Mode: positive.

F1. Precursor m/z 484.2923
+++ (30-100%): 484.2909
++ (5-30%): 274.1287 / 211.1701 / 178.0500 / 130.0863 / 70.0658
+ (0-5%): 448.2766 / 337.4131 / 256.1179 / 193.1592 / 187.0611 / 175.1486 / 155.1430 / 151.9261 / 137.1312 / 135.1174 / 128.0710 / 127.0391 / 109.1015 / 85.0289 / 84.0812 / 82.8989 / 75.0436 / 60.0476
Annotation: Low-mass fragments fit 135.1174 C10H15+, 130.0863 C6H12NO2+, 128.0710 C6H10NO2+, 127.0391 C6H7O3+, 109.1015 C8H13+, 85.0289 C4H5O2+, 84.0812 C5H10N+, 75.0436 C3H7O2+, 70.0658 C4H8N+. Commonly read as 70.0658 (proline immonium), though other structures fit. Tentative formulas, best first: C25H42NO8+ (score 0.21, explains 88%). tR 4.4 min.

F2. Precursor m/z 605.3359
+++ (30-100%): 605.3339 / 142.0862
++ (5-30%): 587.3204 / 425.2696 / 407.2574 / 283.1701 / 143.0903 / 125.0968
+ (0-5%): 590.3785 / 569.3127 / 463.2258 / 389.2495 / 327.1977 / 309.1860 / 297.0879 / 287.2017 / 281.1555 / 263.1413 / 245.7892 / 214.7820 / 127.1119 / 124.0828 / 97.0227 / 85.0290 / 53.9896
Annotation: Low-mass fragments fit 127.1119 C8H15O+, 125.0968 C8H13O+, 85.0290 C4H5O2+. tR 4.9 min.

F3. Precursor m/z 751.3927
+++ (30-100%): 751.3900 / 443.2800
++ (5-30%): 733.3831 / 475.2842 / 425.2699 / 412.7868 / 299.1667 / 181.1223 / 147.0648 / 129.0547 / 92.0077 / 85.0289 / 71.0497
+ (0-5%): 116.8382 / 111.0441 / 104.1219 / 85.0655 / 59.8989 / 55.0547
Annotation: Losses from the precursor: H2O to 733.3831. Low-mass fragments fit 129.0547 C6H9O3+, 85.0655 C5H9O+, 85.0289 C4H5O2+, 71.0497 C4H7O+, 55.0547 C4H7+. Tentative formulas, best first: C43H56N2NaO8+ (score 0.11, explains 80%). tR 4.9 min.

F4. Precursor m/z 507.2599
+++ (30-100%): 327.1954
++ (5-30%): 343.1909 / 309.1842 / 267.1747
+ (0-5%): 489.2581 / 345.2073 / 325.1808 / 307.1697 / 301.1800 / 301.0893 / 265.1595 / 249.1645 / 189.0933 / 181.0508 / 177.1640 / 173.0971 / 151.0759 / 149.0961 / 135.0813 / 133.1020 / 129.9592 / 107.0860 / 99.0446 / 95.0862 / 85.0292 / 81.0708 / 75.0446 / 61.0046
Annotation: Tentative composition C27H39O9+. tR 4.8 min.
Peak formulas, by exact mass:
345.2073: C21H29O4+
343.1909: C21H27O4+
327.1954: C21H27O3+
309.1842: C21H25O2+
267.1747: C19H23O+
249.1645: C19H21+
173.0971: C12H13O+

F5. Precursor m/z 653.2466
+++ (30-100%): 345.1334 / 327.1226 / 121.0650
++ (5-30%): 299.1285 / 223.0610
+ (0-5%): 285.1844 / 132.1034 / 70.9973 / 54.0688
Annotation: Low-mass fragments fit 121.0650 C8H9O+. Tentative formulas, best first: C31H41O15+ (score 0.32, explains 87%). tR 4.9 min.

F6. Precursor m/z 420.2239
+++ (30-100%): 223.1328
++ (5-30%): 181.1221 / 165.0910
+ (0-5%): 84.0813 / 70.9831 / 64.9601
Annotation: Tentative formulas, best first: C19H34NO9+ (score 0.56, explains 83%). If right, neutral C19H30O9, [M+NH4]+. If C19H34NO9+: fragment formulas: 223.1328 C13H19O3+, 181.1221 C11H17O2+, 165.0910 C10H13O2+. tR 4.5 min.

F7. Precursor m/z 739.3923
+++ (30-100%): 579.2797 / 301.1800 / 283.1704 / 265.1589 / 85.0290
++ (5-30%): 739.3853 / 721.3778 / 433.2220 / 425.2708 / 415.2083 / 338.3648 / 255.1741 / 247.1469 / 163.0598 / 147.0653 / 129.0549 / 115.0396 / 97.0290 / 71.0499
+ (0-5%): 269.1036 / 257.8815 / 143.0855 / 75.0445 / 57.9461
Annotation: Tentative formulas, best first: C38H59O14+ (score 0.65, explains 91%). If right, neutral C38H58O14, [M+H]+. If C38H59O14+: assigned ions: 721.3778 C38H57O13+, 579.2797 C30H43O11+, 433.2220 C24H33O7+, 425.2708 C27H37O4+, 301.1800 C19H25O3+, 283.1704 C19H23O2+, 269.1036 C13H17O6+, 265.1589 C19H21O+, 255.1741 C18H23O+, 163.0598 C6H11O5+, 147.0653 C6H11O4+, 143.0855 C11H11+, 129.0549 C6H9O3+, 115.0396 C5H7O3+, 97.0290 C5H5O2+, 85.0290 C4H5O2+, 71.0499 C4H7O+. tR 4.7 min.

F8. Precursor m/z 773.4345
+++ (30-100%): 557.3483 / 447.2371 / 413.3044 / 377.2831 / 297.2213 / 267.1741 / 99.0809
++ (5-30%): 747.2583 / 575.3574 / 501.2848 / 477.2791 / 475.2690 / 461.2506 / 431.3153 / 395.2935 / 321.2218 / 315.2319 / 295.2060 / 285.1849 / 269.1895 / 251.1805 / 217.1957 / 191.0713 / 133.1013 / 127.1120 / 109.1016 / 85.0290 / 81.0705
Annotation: Tentative composition C39H65O15+. tR 4.6 min.
Peak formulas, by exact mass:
575.3574: C33H51O8+
475.2690: C27H39O7+
447.2371: C25H35O7+
431.3153: C27H43O4+
413.3044: C27H41O3+
395.2935: C27H39O2+
377.2831: C27H37O+
321.2218: C23H29O+
315.2319: C21H31O2+
297.2213: C21H29O+
295.2060: C21H27O+
285.1849: C19H25O2+
269.1895: C19H25O+
267.1741: C19H23O+
251.1805: C19H23+
217.1957: C16H25+
191.0713: C11H11O3+
133.1013: C10H13+
127.1120: C8H15O+
109.1016: C8H13+
99.0809: C6H11O+
85.0290: C4H5O2+
81.0705: C6H9+

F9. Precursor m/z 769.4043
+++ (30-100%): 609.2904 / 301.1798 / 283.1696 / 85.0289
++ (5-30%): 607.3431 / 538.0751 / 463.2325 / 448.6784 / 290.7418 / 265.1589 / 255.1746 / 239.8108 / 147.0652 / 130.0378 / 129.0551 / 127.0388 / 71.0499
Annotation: Low-mass fragments fit 129.0551 C6H9O3+, 85.0289 C4H5O2+, 71.0499 C4H7O+. tR 4.7 min.

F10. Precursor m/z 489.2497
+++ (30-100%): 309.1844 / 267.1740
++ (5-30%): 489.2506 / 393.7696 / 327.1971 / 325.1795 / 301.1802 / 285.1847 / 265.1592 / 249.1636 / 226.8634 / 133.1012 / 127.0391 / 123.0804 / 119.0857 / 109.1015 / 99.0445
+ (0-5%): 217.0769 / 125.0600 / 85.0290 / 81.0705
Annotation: Tentative composition C27H37O8+. tR 4.8 min.
Peak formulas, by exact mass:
489.2506: C27H37O8+ (precursor)
327.1971: C21H27O3+
325.1795: C21H25O3+
309.1844: C21H25O2+
301.1802: C19H25O3+
285.1847: C19H25O2+
267.1740: C19H23O+
265.1592: C19H21O+
249.1636: C19H21+
133.1012: C10H13+
127.0391: C6H7O3+
125.0600: C7H9O2+
123.0804: C8H11O+
119.0857: C9H11+
109.1015: C8H13+
99.0445: C5H7O2+
85.0290: C4H5O2+
81.0705: C6H9+

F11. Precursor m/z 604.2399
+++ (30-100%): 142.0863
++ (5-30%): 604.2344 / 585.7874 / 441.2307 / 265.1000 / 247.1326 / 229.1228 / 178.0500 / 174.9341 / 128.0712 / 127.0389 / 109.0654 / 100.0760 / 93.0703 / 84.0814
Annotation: Tentative formulas, best first: C30H38NO12+ (score 0.66, explains 85%). If C30H38NO12+: peaks explained: 247.1326 C15H19O3+, 229.1228 C15H17O2+, 178.0500 C9H8NO3+, 127.0389 C6H7O3+, 109.0654 C7H9O+, 93.0703 C7H9+. tR 4.9 min.

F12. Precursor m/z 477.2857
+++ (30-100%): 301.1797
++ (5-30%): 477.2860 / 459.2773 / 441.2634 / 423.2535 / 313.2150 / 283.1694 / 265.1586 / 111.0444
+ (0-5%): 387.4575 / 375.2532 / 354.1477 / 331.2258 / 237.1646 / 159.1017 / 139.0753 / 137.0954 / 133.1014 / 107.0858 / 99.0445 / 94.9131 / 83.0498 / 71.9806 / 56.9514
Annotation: Tentative composition C27H41O7+. A better scan would help confirm this. tR 4.7 min.
Peak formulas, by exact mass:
477.2860: C27H41O7+ (precursor)
441.2634: C27H37O5+
423.2535: C27H35O4+
313.2150: C21H29O2+
301.1797: C19H25O3+
283.1694: C19H23O2+
111.0444: C6H7O2+

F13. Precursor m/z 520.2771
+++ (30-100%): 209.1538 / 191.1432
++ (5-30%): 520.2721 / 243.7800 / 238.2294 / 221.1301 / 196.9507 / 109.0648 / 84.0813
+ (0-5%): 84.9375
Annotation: Tentatively CC1=C(C=CC(C)OC2OC(CO)C(O)C(O)C2OC2OCC(O)(CO)C2O)C(C)(C)CC(=O)C1 or a related isomer (C24H38O11, [M+NH4]+). tR 4.7 min.
Peak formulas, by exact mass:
520.2721: C24H42NO11+ (precursor)
209.1538: C13H21O2+
191.1432: C13H19O+
109.0648: C7H9O+
Chance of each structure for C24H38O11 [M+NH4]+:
0.13 CC1=C(C=CC(C)OC2OC(CO)C(O)C(O)C2OC2OCC(O)(CO)C2O)C(C)(C)CC(=O)C1
0.12 CC(=O)C=CC1=C(C)CC(OC2OC(COC3OCC(O)(CO)C3O)C(O)C(O)C2O)CC1(C)C
0.03 Eriojaposide A, CC1=CC(=O)CC(C)(C)C1C=CC(C)OC1OC(COC2OCC(O)C(O)C2O)C(O)C(O)C1O
0.72 none of these

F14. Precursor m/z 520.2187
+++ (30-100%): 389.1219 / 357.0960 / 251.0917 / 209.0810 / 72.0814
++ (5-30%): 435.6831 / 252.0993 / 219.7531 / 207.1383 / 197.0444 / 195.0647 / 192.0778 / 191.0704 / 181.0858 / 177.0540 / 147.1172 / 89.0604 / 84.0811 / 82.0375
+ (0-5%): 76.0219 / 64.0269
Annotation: Tentative formulas, best first: C26H34NO10+ (score 0.65, explains 90%). If C26H34NO10+: assigned ions: 389.1219 C20H21O8+, 357.0960 C19H17O7+, 251.0917 C13H15O5+, 209.0810 C11H13O4+, 207.1383 C13H19O2+, 197.0444 C9H9O5+, 195.0647 C10H11O4+, 191.0704 C11H11O3+, 181.0858 C10H13O3+, 177.0540 C10H9O3+, 147.1172 C11H15+, 89.0604 C4H9O2+. tR 4.5 min.

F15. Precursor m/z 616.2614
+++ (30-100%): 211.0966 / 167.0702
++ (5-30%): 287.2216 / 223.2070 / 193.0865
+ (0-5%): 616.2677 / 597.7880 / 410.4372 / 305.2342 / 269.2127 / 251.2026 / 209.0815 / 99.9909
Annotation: Tentative composition C28H42NO14+. tR 4.7 min.
Peak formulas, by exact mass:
616.2677: C28H42NO14+ (precursor)
287.2216: C16H31O4+
269.2127: C16H29O3+
223.2070: C15H27O+
211.0966: C11H15O4+
193.0865: C11H13O3+
167.0702: C9H11O3+
Chance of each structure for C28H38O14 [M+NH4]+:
0.07 COc1cc(C2OC(c3cc(OC)c(OC4OC(CO)C(O)C(O)C4O)c(OC)c3)C(CO)C2CO)cc(OC)c1O
0.03 COc1cc(CC2(OC3OC(CO)C(O)C(O)C3O)COC(c3cc(OC)c(O)c(OC)c3)C2CO)cc(OC)c1O
0.90 none of these

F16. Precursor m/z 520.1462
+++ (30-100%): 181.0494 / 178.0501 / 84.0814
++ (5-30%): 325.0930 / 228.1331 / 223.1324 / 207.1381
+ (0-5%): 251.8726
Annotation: Tentative formulas, best first: C24H26NO12+ (score 0.66, explains 89%). If C24H26NO12+: peaks explained: 325.0930 C15H17O8+, 223.1324 C13H19O3+, 207.1381 C13H19O2+, 181.0494 C9H9O4+, 178.0501 C9H8NO3+. tR 4.8 min.

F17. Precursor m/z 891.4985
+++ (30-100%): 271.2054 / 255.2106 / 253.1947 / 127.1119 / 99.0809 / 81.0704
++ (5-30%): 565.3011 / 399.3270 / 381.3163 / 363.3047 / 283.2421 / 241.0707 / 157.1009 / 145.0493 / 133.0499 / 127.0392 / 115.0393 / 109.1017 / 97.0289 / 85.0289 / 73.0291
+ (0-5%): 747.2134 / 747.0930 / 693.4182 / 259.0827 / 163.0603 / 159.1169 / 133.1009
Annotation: Low-mass fragments fit 157.1009 C12H13+, 127.1119 C8H15O+, 127.0392 C6H7O3+, 115.0393 C5H7O3+, 109.1017 C8H13+, 99.0809 C6H11O+, 97.0289 C5H5O2+, 85.0289 C4H5O2+, 81.0704 C6H9+, 73.0291 C3H5O2+. tR 4.9 min.

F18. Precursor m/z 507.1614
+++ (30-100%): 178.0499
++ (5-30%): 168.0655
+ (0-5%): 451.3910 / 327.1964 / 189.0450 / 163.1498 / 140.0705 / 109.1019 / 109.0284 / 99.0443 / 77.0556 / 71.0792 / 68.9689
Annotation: Tentative formulas, best first: C23H27N2O11+ (score 0.47, explains 81%); C24H31N2O6S2+ (score 0.09, explains 81%). tR 4.7 min.

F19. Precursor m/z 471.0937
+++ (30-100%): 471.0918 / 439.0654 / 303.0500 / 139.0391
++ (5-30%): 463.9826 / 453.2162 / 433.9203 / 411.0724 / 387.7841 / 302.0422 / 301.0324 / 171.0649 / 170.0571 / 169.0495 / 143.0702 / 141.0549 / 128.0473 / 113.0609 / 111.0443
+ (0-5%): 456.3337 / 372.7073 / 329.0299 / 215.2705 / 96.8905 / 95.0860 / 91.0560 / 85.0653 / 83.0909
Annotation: C23H19O11+; most likely C23H18O11 as [M+H]+. No structure assigned. tR 4.4 min.
Peak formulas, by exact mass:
471.0918: C23H19O11+ (precursor)
439.0654: C22H15O10+
411.0724: C21H15O9+
329.0299: C16H9O8+
303.0500: C15H11O7+
171.0649: C8H11O4+
170.0571: C8H10O4+•
169.0495: C8H9O4+
143.0702: C7H11O3+
141.0549: C7H9O3+
139.0391: C7H7O3+
111.0443: C6H7O2+
95.0860: C7H11+
85.0653: C5H9O+

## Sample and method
Organism or sample type: Beaucarnea recurvata
Instrument: Orbitrap Fusion
Sample: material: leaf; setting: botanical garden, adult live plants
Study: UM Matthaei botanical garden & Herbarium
Tags: Plant peptides
